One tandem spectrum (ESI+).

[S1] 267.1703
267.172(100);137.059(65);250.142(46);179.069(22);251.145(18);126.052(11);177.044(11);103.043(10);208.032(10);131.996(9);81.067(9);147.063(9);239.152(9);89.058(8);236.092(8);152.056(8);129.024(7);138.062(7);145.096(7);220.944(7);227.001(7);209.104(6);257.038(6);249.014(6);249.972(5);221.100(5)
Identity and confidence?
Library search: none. Formula: undetermined. Precursor loses NH3 to 250.142. Small ions: 145.096 C6H13N2O2+. tR 1.7 min.

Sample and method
Species: Homo sapiens
Acquired on: maXis impact HD
Run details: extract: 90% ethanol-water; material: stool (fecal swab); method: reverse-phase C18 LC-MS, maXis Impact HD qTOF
Data set: American Gut Phase 1 - Metabolomics
Accession: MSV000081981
